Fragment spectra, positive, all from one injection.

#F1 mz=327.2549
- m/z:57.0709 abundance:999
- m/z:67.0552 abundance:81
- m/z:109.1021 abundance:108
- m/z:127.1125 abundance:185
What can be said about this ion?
By mass alone: 127.1125 C8H15O+, 109.1021 C8H13+. Retention 8.7 min.

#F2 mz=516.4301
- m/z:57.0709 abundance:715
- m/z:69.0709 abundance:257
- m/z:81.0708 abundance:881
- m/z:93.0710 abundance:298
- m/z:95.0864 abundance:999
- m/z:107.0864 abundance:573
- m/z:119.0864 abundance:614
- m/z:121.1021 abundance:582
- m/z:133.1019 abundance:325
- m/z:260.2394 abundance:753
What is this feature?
By mass alone: 133.1019 C10H13+, 119.0864 C9H11+, 107.0864 C8H11+. Retention 8.7 min.

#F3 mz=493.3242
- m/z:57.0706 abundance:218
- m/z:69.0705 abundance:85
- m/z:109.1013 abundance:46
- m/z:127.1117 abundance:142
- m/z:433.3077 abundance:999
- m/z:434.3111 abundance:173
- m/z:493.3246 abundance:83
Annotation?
By mass alone: 127.1117 C8H15O+, 69.0705 C5H9+, 57.0706 C4H9+. Retention 8.7 min.

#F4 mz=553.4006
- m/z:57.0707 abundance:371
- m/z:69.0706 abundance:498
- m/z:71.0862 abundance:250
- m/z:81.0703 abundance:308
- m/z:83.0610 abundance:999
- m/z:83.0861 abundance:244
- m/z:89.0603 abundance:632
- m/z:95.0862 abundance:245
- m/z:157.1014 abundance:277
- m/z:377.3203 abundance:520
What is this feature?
By mass alone: 157.1014 C12H13+, 95.0862 C7H11+, 89.0603 C4H9O2+, 83.0861 C6H11+, 83.0610 C4H7N2+, 81.0703 C6H9+, 71.0862 C5H11+, 69.0706 C5H9+, 57.0707 C4H9+. Often a marker: 89.0603 (polyethylene glycol unit); isomers are possible. Retention 8.7 min.

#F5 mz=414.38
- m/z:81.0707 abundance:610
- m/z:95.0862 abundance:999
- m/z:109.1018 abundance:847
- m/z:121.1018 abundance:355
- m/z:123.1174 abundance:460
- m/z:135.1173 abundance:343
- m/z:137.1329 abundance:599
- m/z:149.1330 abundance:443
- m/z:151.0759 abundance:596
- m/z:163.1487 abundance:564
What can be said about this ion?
By mass alone: 163.1487 C12H19+, 151.0759 C9H11O2+, 149.1330 C11H17+, 137.1329 C10H17+, 135.1173 C10H15+, 123.1174 C9H15+, 109.1018 C8H13+, 95.0862 C7H11+, 81.0707 C6H9+. Retention 8.8 min.

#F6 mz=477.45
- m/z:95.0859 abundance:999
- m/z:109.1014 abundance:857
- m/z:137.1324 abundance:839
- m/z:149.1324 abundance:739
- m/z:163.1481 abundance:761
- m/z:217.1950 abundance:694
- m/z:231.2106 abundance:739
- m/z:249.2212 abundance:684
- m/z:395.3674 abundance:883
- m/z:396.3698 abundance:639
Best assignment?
By mass alone: 163.1481 C12H19+, 149.1324 C11H17+, 137.1324 C10H17+, 109.1014 C8H13+, 95.0859 C7H11+. Retention 8.8 min.

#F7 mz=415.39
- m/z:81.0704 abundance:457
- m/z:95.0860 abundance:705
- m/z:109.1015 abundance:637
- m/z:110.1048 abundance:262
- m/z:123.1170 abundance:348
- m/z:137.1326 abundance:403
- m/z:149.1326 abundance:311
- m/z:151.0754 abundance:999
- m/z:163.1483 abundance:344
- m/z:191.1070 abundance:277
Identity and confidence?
By mass alone: 163.1483 C12H19+, 149.1326 C11H17+, 137.1326 C10H17+, 123.1170 C9H15+, 109.1015 C8H13+, 95.0860 C7H11+, 81.0704 C6H9+. Retention 8.8 min.

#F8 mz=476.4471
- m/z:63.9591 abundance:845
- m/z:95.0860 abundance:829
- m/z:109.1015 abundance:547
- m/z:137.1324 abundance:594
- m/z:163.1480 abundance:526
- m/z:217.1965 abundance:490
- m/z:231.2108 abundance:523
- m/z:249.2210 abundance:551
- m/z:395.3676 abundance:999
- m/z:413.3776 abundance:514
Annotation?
By mass alone: 163.1480 C12H19+, 137.1324 C10H17+, 109.1015 C8H13+, 95.0860 C7H11+. Retention 8.8 min.

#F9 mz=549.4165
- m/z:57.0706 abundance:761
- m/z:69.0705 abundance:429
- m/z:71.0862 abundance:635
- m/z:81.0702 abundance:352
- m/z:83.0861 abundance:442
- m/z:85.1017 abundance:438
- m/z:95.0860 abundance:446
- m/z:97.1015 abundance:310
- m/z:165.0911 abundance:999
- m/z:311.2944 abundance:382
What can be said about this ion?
By mass alone: 97.1015 C7H13+, 95.0860 C7H11+, 85.1017 C6H13+, 83.0861 C6H11+, 81.0702 C6H9+, 71.0862 C5H11+, 69.0705 C5H9+, 57.0706 C4H9+. Retention 8.8 min.

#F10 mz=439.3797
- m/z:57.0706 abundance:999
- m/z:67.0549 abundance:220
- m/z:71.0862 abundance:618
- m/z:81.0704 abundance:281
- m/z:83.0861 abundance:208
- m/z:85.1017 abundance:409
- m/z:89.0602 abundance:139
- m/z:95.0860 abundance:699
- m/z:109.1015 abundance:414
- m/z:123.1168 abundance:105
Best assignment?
By mass alone: 123.1168 C9H15+, 109.1015 C8H13+, 95.0860 C7H11+, 89.0602 C4H9O2+, 85.1017 C6H13+, 83.0861 C6H11+, 81.0704 C6H9+, 71.0862 C5H11+, 67.0549 C5H7+, 57.0706 C4H9+. Retention 8.8 min.

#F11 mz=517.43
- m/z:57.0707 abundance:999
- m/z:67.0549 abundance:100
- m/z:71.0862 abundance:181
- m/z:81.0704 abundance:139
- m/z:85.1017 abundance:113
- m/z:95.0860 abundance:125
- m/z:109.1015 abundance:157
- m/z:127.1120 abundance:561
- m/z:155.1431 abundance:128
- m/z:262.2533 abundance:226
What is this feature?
Composition C29H58NO6+; not identified further. Class: Glycerolipids. The selected precursor is its M+1 isotope peak. Estimated probability 0.92. Retention 9.0 min.

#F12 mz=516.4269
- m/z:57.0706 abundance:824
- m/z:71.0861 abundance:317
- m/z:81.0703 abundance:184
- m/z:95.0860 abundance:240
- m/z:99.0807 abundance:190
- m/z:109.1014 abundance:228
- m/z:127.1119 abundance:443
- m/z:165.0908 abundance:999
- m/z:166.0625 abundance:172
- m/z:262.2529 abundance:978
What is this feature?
By mass alone: 127.1119 C8H15O+, 109.1014 C8H13+, 99.0807 C6H11O+, 95.0860 C7H11+, 81.0703 C6H9+, 71.0861 C5H11+, 57.0706 C4H9+. Retention 9.1 min.

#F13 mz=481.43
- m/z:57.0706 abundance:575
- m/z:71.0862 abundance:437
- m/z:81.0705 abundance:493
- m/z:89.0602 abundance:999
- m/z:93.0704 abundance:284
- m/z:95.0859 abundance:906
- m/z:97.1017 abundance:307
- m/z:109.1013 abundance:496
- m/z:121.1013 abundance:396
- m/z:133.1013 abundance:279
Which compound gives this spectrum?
By mass alone: 133.1013 C10H13+, 109.1013 C8H13+, 97.1017 C7H13+, 95.0859 C7H11+, 93.0704 C7H9+, 89.0602 C4H9O2+, 81.0705 C6H9+, 71.0862 C5H11+, 57.0706 C4H9+. Often a marker: 89.0602 (polyethylene glycol unit); isomers are possible. Retention 9.2 min.

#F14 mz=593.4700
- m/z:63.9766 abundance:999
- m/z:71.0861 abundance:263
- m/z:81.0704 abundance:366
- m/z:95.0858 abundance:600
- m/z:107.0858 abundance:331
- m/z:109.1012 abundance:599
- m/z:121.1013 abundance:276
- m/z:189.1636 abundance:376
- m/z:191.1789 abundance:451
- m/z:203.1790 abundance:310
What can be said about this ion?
By mass alone: 109.1012 C8H13+, 107.0858 C8H11+, 95.0858 C7H11+, 81.0704 C6H9+, 71.0861 C5H11+. Retention 9.2 min.

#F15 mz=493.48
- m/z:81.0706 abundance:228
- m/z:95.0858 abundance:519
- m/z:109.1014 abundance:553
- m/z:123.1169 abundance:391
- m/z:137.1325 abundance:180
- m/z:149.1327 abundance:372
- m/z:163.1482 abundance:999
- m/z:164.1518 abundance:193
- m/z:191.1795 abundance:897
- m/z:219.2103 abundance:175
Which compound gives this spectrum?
By mass alone: 163.1482 C12H19+, 149.1327 C11H17+, 137.1325 C10H17+, 123.1169 C9H15+, 109.1014 C8H13+, 95.0858 C7H11+, 81.0706 C6H9+. Retention 9.2 min.

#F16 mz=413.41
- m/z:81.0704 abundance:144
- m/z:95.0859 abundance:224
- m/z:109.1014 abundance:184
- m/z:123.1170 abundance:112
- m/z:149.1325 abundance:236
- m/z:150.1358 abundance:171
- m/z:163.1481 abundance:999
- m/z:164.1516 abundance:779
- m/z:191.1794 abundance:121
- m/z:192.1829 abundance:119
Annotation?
By mass alone: 163.1481 C12H19+, 149.1325 C11H17+, 123.1170 C9H15+, 109.1014 C8H13+, 95.0859 C7H11+, 81.0704 C6H9+. Retention 9.2 min.

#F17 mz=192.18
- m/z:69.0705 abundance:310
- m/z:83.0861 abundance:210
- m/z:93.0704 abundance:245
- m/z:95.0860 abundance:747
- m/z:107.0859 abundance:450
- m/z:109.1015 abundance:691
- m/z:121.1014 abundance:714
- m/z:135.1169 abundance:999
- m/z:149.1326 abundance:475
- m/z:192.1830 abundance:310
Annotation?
Unassigned. Retention 9.3 min.

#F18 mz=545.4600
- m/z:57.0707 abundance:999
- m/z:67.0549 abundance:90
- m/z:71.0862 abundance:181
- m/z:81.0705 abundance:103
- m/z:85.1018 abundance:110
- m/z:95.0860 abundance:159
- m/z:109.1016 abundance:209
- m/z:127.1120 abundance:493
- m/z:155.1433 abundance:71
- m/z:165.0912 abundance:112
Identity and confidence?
Tentative composition C31H62NO6+. Retention 9.5 min.

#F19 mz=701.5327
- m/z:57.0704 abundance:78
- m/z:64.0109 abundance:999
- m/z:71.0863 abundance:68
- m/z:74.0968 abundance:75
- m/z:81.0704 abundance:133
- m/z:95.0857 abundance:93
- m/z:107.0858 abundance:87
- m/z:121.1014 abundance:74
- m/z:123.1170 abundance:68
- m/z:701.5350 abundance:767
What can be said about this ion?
By mass alone: 123.1170 C9H15+, 107.0858 C8H11+, 95.0857 C7H11+, 81.0704 C6H9+, 74.0968 C4H12N+, 71.0863 C5H11+, 57.0704 C4H9+. Retention 9.7 min.

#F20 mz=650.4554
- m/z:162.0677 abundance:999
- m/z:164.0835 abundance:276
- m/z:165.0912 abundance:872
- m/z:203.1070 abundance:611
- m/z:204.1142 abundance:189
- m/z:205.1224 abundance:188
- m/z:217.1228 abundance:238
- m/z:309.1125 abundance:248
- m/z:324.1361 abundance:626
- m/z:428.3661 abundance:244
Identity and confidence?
Not annotated. Retention 9.8 min.

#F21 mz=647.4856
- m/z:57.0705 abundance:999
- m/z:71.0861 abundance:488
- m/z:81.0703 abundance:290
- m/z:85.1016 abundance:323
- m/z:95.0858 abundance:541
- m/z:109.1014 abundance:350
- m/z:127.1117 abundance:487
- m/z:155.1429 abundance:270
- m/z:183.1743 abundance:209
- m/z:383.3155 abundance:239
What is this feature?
By mass alone: 127.1117 C8H15O+, 109.1014 C8H13+, 95.0858 C7H11+, 85.1016 C6H13+, 81.0703 C6H9+, 71.0861 C5H11+, 57.0705 C4H9+. Retention 10.0 min.

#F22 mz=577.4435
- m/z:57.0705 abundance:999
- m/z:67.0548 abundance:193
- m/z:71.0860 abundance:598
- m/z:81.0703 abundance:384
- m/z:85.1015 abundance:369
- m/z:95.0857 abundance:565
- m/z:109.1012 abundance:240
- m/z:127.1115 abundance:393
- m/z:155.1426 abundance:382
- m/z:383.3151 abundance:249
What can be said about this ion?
By mass alone: 109.1012 C8H13+, 95.0857 C7H11+, 85.1015 C6H13+, 81.0703 C6H9+, 71.0860 C5H11+, 67.0548 C5H7+, 57.0705 C4H9+. Retention 10.0 min.

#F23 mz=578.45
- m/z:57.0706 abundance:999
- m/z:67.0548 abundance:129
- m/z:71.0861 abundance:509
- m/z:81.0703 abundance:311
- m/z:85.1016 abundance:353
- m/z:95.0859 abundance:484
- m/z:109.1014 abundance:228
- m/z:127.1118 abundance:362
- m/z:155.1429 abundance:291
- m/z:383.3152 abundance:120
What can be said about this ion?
Tentative composition C33H62NaO6+. Retention 10.0 min.

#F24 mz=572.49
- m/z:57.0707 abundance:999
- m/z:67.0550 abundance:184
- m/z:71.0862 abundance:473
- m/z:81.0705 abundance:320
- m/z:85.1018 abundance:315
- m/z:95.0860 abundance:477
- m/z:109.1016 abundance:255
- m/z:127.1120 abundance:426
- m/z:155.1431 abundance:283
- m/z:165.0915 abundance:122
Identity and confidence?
By mass alone: 155.1431 C10H19O+, 127.1120 C8H15O+, 109.1016 C8H13+, 95.0860 C7H11+, 85.1018 C6H13+, 81.0705 C6H9+, 71.0862 C5H11+, 67.0550 C5H7+, 57.0707 C4H9+. Retention 10.0 min.

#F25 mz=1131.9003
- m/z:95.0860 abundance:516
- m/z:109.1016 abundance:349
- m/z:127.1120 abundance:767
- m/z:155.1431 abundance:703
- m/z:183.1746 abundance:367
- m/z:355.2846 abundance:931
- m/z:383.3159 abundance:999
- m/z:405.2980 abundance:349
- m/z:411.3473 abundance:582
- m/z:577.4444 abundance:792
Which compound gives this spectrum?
By mass alone: 155.1431 C10H19O+, 127.1120 C8H15O+, 109.1016 C8H13+, 95.0860 C7H11+. Retention 10.0 min.

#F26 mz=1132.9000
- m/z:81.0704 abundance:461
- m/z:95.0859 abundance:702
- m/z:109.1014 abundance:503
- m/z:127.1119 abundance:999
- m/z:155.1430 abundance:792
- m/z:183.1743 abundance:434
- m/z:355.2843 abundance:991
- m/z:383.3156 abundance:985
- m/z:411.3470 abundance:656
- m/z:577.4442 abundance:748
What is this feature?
By mass alone: 127.1119 C8H15O+, 109.1014 C8H13+, 95.0859 C7H11+, 81.0704 C6H9+. Retention 10.0 min.

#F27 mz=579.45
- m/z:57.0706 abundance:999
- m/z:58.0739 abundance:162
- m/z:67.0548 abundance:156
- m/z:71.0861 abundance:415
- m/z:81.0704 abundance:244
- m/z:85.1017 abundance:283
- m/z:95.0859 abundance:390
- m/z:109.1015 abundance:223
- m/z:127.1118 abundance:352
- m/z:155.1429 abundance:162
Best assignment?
Tentative composition C33H62NaO6+. Retention 10.0 min.

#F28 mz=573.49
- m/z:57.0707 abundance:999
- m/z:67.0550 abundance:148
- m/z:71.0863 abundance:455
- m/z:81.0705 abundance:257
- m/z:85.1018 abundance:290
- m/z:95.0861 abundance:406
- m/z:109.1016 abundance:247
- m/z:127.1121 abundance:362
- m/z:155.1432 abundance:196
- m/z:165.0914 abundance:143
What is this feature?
Tentative composition C33H66NO6+. Retention 10.0 min.

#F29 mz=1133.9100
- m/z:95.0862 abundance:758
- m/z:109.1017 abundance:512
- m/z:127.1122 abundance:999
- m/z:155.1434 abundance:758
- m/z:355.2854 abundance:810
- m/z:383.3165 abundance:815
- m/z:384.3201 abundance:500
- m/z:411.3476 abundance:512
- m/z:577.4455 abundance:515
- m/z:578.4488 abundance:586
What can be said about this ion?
By mass alone: 155.1434 C10H19O+, 127.1122 C8H15O+, 109.1017 C8H13+, 95.0862 C7H11+. Retention 10.0 min.

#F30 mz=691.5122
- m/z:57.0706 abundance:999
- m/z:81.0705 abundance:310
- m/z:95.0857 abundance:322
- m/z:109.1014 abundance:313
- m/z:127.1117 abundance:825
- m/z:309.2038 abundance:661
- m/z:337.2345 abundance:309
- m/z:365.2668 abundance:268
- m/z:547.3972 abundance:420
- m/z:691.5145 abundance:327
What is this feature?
By mass alone: 127.1117 C8H15O+, 109.1014 C8H13+, 95.0857 C7H11+, 81.0705 C6H9+, 57.0706 C4H9+. Retention 10.1 min.

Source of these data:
Source: Euphorbiaceae
Acquired on: Q-Exactive Plus
Preparation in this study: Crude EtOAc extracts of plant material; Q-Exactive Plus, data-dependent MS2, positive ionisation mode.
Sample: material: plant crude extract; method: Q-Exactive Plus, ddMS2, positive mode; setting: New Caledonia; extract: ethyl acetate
Title: New Caledonian Euphorbiaceae part1
Accession: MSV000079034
